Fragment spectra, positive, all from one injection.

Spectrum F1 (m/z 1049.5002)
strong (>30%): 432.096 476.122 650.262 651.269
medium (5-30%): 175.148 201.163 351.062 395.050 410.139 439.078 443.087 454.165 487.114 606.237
No annotation. Retention 440 s.

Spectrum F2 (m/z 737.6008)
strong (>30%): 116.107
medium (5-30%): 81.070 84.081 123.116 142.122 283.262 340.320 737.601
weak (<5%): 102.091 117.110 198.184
Formula candidates: C43H81N2O7+ (89% of fragment height). Assuming C43H81N2O7+: peaks explained: 340.320 C21H42NO2+, 283.262 C18H35O2+, 142.122 C8H16NO+, 123.116 C9H15+, 116.107 C6H14NO+, 102.091 C5H12NO+, 84.081 C5H10N+, 81.070 C6H9+. Retention 441 s.

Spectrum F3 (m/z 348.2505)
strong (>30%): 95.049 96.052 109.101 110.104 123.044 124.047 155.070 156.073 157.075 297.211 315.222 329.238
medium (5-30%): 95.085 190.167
Tentative composition C19H35NNaO3+. This ion alone may not settle the call. Retention 442 s.

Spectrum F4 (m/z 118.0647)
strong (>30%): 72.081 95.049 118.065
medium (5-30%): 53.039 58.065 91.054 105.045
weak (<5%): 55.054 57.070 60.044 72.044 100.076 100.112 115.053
Tentative composition C8H8N+. Retention 443 s.

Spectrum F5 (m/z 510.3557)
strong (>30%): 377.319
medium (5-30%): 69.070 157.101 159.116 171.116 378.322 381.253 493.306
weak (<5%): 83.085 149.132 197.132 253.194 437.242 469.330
Tentative composition C32H48NO4+. Estimated probability 0.88. Retention 444 s.
Fragment ions: 69.070: C5H9+ | 157.101: C12H13+ | 159.116: C12H15+ | 171.116: C13H15+ | 377.319: C28H41+

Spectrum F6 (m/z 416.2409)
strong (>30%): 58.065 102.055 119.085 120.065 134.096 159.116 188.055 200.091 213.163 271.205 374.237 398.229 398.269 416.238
Formula candidates: C24H34NO5+ (76% of fragment height). If right, neutral C24H33NO5, [M+H]+. Assuming C24H34NO5+: main product ions: 271.205 C19H27O+, 213.163 C16H21+, 200.091 C9H14NO4+, 188.055 C7H10NO5+, 159.116 C12H15+, 134.096 C9H12N+, 120.065 C4H10NO3+, 119.085 C9H11+, 102.055 C4H8NO2+, 58.065 C3H8N+. Precursor loses H2O to 398.229, C8H13NO5 to 213.163. Retention 444 s.

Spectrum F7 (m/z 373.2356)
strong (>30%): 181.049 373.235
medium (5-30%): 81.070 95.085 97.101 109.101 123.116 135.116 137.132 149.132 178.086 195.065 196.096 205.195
Ion C23H33O4+, likely [M+H]+ of C23H32O4; structure open. Estimated probability 0.87. Retention 444 s.
Fragment ions: 81.070: C6H9+ | 95.085: C7H11+ | 97.101: C7H13+ | 109.101: C8H13+ | 123.116: C9H15+ | 135.116: C10H15+ | 137.132: C10H17+ | 149.132: C11H17+ | 181.049: C9H9O4+ | 195.065: C10H11O4+ | 205.195: C15H25+ | 373.235: C23H33O4+ precursor

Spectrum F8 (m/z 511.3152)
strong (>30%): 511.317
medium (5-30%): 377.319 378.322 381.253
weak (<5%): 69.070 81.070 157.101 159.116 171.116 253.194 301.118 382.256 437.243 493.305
Tentative composition C25H48N2NaO5S+. Estimated probability 0.56. Retention 445 s.
Fragment ions: 69.070: C5H9+ | 81.070: C6H9+ | 157.101: C12H13+ | 159.116: C12H15+ | 171.116: C13H15+ | 253.194: C19H25+ | 301.118: C11H22N2NaO4S+ | 381.253: C19H38N2NaO2S+ | 437.243: C21H38N2NaO4S+ | 493.305: C25H46N2NaO4S+ | 511.317: C25H48N2NaO5S+ precursor
Ranked candidates for C25H48N2O5S [M+Na]+: CCCCCCCCCCCCCC(=O)SCCNC(=O)CCNC(=O)C(O)C(C)(C)CO (in silico): 18% | something else: 82%

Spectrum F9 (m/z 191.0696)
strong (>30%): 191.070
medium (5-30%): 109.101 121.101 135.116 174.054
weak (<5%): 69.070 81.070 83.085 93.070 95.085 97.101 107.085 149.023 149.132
Composition C11H11O3+; not identified further. This ion alone may not settle the call. Retention 445 s.

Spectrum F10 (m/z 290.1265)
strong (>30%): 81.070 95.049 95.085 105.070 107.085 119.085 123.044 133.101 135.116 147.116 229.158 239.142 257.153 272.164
Small ions: 147.116 C11H15+, 135.116 C10H15+, 133.101 C10H13+, 123.044 C7H7O2+, 119.085 C9H11+, 107.085 C8H11+, 105.070 C8H9+, 95.085 C7H11+, 95.049 C6H7O+, 81.070 C6H9+. Retention 446 s.

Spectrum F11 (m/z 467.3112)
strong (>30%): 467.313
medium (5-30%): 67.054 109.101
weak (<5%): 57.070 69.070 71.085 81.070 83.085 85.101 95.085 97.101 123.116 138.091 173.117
Tentative composition C28H44NaO4+. Estimated probability 0.63. Retention 447 s.
Fragment ions: 57.070: C4H9+ | 67.054: C5H7+ | 69.070: C5H9+ | 71.085: C5H11+ | 81.070: C6H9+ | 83.085: C6H11+ | 85.101: C6H13+ | 95.085: C7H11+ | 97.101: C7H13+ | 109.101: C8H13+ | 123.116: C9H15+ | 173.117: C9H17O3+ | 467.313: C28H44NaO4+ precursor
Ranked candidates for C28H44O4 [M+Na]+: 3beta,5alpha,9alpha-trihydroxyergosta-7,22-dien-6-one, CC(C)C(C)C=CC(C)C1CCC2C3=CC(=O)C4(O)CC(O)CCC4(C)C3(O)CCC21C: 11% | something else: 89%

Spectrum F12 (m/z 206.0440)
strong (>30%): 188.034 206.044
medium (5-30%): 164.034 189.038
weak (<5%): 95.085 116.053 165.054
Tentative composition C10H8NO4+. Estimated probability 0.80. Retention 447 s.
Fragment ions: 164.034: C8H6NO3+ | 188.034: C10H6NO3+ | 206.044: C10H8NO4+ precursor

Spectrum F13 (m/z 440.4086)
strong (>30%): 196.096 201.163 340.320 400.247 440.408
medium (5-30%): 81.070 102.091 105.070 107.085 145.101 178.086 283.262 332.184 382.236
Tentative composition C27H54NO3+. Estimated probability 0.56. Retention 448 s.
Fragment ions: 81.070: C6H9+ | 102.091: C5H12NO+ | 105.070: C8H9+ | 107.085: C8H11+ | 145.101: C11H13+ | 201.163: C15H21+ | 283.262: C18H35O2+ | 340.320: C21H42NO2+ | 440.408: C27H54NO3+ precursor
Ranked candidates for C27H53NO3 [M+H]+: CCCCCCCCCCCCCCCC(=O)OCCN1C(C)(C)CC(O)CC1(C)C (in silico): 14% | something else: 86%

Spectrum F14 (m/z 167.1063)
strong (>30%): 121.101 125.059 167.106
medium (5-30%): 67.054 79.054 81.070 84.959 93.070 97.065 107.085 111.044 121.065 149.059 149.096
Ion C10H15O2+, likely [M+H]+ of C10H14O2; structure open. Estimated probability 0.75. Retention 449 s.
Fragment ions: 67.054: C5H7+ | 79.054: C6H7+ | 81.070: C6H9+ | 93.070: C7H9+ | 97.065: C6H9O+ | 107.085: C8H11+ | 111.044: C6H7O2+ | 121.065: C8H9O+ | 125.059: C7H9O2+ | 149.096: C10H13O+ | 167.106: C10H15O2+ precursor
Ranked candidates for C10H14O2 [M+H]+: Perillic acid, C=C(C)C1CC=C(C(=O)O)CC1: 20% | myrtenic acid, CC1(C)C2CC=C(C(=O)O)C1C2: 6% | something else: 74%

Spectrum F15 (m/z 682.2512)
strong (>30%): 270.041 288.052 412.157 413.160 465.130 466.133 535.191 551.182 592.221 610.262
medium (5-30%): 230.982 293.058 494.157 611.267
Unassigned. Retention 449 s.

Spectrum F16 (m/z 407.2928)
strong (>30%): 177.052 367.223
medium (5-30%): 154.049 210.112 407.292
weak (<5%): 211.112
Tentative composition C28H39O2+. This ion alone may not settle the call. Much of the strong signal is not assigned to this ion. Retention 449 s.

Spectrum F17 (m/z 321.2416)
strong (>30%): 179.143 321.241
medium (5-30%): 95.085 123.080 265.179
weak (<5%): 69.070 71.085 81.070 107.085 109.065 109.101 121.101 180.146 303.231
A weak lead: FA 20:4;O, C20H32O3, [M+H]+. Estimated probability 0.53. Retention 451 s.
Fragment ions: 69.070: C5H9+ | 71.085: C5H11+ | 81.070: C6H9+ | 95.085: C7H11+ | 107.085: C8H11+ | 109.065: C7H9O+ | 109.101: C8H13+ | 123.080: C8H11O+ | 179.143: C12H19O+ | 265.179: C16H25O3+ | 303.231: C20H31O2+ | 321.241: C20H33O3+ precursor

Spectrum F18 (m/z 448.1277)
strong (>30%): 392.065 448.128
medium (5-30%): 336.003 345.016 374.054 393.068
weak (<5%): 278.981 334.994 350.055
Likely metal adduct ion. Estimated probability 0.50. Retention 451 s.

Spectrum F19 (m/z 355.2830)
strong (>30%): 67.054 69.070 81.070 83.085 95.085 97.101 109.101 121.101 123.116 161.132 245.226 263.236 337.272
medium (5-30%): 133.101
Ion C21H39O4+, likely [M+H]+ of C21H38O4; structure open. Estimated probability 0.97. Retention 452 s.
Fragment ions: 67.054: C5H7+ | 69.070: C5H9+ | 81.070: C6H9+ | 83.085: C6H11+ | 95.085: C7H11+ | 97.101: C7H13+ | 109.101: C8H13+ | 123.116: C9H15+ | 133.101: C10H13+ | 161.132: C12H17+ | 245.226: C18H29+ | 263.236: C18H31O+ | 337.272: C21H37O3+

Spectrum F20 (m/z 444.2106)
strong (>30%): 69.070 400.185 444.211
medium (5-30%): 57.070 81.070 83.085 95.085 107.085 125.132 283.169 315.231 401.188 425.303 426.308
Small ions: 125.132 C9H17+, 107.085 C8H11+, 95.085 C7H11+, 83.085 C6H11+, 81.070 C6H9+, 69.070 C5H9+, 57.070 C4H9+. Retention 453 s.

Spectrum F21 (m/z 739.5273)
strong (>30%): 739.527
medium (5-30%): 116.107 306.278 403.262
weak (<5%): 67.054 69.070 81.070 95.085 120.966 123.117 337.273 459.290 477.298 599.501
Small ions: 123.117 C9H15+, 116.107 C6H14NO+, 95.085 C7H11+, 81.070 C6H9+, 69.070 C5H9+, 67.054 C5H7+. Retention 453 s.

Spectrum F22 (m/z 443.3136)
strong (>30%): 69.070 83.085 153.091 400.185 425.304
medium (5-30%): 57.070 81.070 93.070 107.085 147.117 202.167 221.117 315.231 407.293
Tentative composition C28H43O4+. Estimated probability 0.56. Retention 454 s.
Fragment ions: 57.070: C4H9+ | 69.070: C5H9+ | 81.070: C6H9+ | 83.085: C6H11+ | 93.070: C7H9+ | 107.085: C8H11+ | 147.117: C11H15+ | 153.091: C9H13O2+ | 221.117: C13H17O3+ | 315.231: C21H31O2+ | 407.293: C28H39O2+ | 425.304: C28H41O3+

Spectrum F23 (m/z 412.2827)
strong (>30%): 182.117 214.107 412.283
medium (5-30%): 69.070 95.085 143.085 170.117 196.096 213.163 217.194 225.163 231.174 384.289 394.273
Composition C26H38NO3+; not identified further. Estimated probability 0.99. Retention 454 s.
Fragment ions: 69.070: C5H9+ | 95.085: C7H11+ | 143.085: C11H11+ | 170.117: C9H16NO2+ | 182.117: C10H16NO2+ | 196.096: C10H14NO3+ | 213.163: C16H21+ | 217.194: C16H25+ | 225.163: C17H21+ | 231.174: C16H23O+ | 384.289: C25H38NO2+ | 394.273: C26H36NO2+ | 412.283: C26H38NO3+ precursor

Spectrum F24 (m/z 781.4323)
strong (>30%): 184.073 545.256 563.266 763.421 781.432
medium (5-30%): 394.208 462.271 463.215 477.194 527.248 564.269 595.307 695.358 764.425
Precursor loses H2O to 763.421. Retention 454 s.

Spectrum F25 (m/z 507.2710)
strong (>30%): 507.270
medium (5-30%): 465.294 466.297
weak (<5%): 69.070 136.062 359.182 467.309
Tentative composition C29H40NaO6+. This ion alone may not settle the call. Retention 455 s.

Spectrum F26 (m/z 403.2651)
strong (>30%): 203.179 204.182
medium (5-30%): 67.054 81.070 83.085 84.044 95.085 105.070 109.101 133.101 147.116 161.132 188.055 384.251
Small ions: 161.132 C12H17+, 147.116 C11H15+, 133.101 C10H13+, 109.101 C8H13+, 105.070 C8H9+, 95.085 C7H11+, 84.044 C4H6NO+, 83.085 C6H11+, 81.070 C6H9+, 67.054 C5H7+. Retention 455 s.

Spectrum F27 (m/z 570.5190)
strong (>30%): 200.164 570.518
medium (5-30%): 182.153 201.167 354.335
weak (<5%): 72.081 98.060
Formula candidates: C33H68N3O4+ (82% of fragment height). Retention 456 s.

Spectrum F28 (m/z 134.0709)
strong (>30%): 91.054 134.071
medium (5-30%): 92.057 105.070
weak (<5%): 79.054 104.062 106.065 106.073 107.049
Ion C7H8N3+, likely [M+H]+ of C7H7N3; structure open. Retention 458 s.

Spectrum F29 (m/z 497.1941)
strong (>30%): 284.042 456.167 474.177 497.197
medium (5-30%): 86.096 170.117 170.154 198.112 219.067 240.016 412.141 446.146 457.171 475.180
Small ions: 170.154 C10H20NO+, 170.117 C9H16NO2+, 86.096 C5H12N+. Retention 458 s.

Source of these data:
Species: Alternaria
MS platform: Q Exactive
Study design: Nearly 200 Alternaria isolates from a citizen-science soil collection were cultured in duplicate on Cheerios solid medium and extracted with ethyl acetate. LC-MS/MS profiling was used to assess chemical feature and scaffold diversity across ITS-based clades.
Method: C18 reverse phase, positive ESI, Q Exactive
Extract: ethyl acetate
Time: 3 weeks
Material: fungal culture extract
Project: Chemical and Genetic Fungal Diversity
Repository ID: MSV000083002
